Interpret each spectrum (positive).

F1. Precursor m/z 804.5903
(60.082 7) C3H10N+
(67.055 5) C5H7+
(71.074 4)
(79.055 6) C6H7+
(81.071 4)
(86.097 28) C5H12N+
(87.100 5)
(91.055 6) C7H7+
(93.070 4)
(98.984 5) H4O4P+
(104.107 3)
(105.070 3)
(125.000 22) C2H6O4P+
(184.073 100)
(185.077 19)
(186.078 7)
(385.272 21) C18H42O6P+
(420.321 7)
Best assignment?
Tentative composition C47H83NO7P+. Eluted at 13.1 min. Energy setting: 40.

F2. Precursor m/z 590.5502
(55.055 13) C4H7+
(57.071 18) C4H9+
(62.061 20) C2H8NO+
(71.086 15) C5H11+
(79.055 10) C6H7+
(81.071 12) C6H9+
(84.081 10) C5H10N+
(88.113 27) C5H14N+
(89.060 29)
(95.086 11) C7H11+
(102.128 15) C6H16N+
(113.881 9)
(133.086 18)
(291.232 11)
(308.293 20) C18H39NNaO+
(309.298 29)
(310.309 100)
(328.321 35) C20H42NO2+
(379.179 9)
(492.076 10)
(572.568 12)
What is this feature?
Composition C36H73NNaO3+; not identified further. Likely class: Sphingolipids. This ion alone may not settle the call. Eluted at 13.1 min. Energy setting: 40.

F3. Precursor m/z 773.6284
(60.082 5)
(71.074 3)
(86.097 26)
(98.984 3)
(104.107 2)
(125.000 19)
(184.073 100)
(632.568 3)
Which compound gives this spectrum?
A weak lead: PC O-36:2, C44H86NO7P, [M+H]+. The selected precursor is its M+1 isotope peak. The spectrum may be mixed. Eluted at 13.2 min. Energy setting: 40.

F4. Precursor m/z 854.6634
(60.082 6) C3H10N+
(71.074 4)
(86.097 29) C5H12N+
(98.984 3)
(125.000 19) C2H6O4P+
(184.073 100)
(854.657 4) C49H93NO8P+ precursor
What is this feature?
Tentative composition C49H93NO8P+. Eluted at 13.4 min. Energy setting: 40.

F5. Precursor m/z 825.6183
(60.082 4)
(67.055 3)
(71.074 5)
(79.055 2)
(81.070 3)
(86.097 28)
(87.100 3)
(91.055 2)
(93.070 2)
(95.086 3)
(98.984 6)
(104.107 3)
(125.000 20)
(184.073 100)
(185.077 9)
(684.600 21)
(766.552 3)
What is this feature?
Composition C47H87NO8P+; not identified further. Likely class: Glycerophospholipids. The selected precursor is its M+1 isotope peak. The spectrum may be mixed. Eluted at 13.4 min. Energy setting: 40.

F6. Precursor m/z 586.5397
(67.055 33) C5H7+
(82.066 24)
(88.113 29)
(95.086 19) C7H11+
(234.246 20)
(264.268 100) C18H34N+
(313.274 63) C19H37O3+
(364.359 23)
(382.004 20)
(452.897 20)
(485.138 20)
(551.507 25) C35H67O4+ (H2O + NH3 lost)
Annotation?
Tentative composition C35H72NO5+. Likely class: Glycerolipids. Eluted at 13.4 min. Energy setting: 40.

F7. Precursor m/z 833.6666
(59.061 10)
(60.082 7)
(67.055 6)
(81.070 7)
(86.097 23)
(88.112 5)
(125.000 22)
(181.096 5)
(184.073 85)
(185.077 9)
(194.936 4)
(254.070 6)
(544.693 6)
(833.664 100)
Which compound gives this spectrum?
By mass alone: 88.112 C5H14N+, 86.097 C5H12N+, 81.070 C6H9+, 67.055 C5H7+, 60.082 C3H10N+, 59.061 C2H7N2+. Eluted at 13.6 min. Energy setting: 40.

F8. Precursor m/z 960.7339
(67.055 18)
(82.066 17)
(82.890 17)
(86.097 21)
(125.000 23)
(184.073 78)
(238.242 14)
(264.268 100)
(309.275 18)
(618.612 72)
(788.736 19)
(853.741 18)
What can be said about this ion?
By mass alone: 86.097 C5H12N+, 82.066 C5H8N+, 67.055 C5H7+. Eluted at 13.7 min. Energy setting: 40.

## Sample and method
Source: Mus musculus
Mass spectrometer: Thermo Q Exactive Plus Orbitrap
Genotype: Fgf21 floxed control (wild type)
Material: heart
Treatment: transverse aortic constriction
Method: positive ion mode, reversed phase C18
Time: 2 weeks post-surgery
Sample: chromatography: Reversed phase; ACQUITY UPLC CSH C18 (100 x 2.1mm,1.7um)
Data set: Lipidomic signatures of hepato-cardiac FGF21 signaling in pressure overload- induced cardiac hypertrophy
